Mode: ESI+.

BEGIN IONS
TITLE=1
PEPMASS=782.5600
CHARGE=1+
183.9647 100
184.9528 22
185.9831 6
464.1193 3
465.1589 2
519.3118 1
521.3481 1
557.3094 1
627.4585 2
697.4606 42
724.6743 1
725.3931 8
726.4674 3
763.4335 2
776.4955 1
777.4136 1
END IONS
Tentative composition C44H79NO8P+. What was isolated is the M+2 isotope of that ion. Observed at 16.1 min.

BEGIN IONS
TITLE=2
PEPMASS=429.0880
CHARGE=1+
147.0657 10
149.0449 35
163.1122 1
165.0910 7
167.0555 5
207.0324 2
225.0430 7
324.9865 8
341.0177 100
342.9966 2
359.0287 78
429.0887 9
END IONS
Likely siloxane background ion. Observed at 16.1 min.

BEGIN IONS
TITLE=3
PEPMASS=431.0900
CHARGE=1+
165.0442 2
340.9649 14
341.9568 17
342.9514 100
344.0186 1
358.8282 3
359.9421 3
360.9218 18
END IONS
Likely inorganic or metal-containing ion. A better scan would help confirm this. Observed at 16.2 min.

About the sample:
Organism or sample type: Homo sapiens
Mass spectrometer: LTQ Velos ETD
Material: blood plasma
Clinical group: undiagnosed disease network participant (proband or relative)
Method: LC-MS/MS lipidomics, positive mode
Title: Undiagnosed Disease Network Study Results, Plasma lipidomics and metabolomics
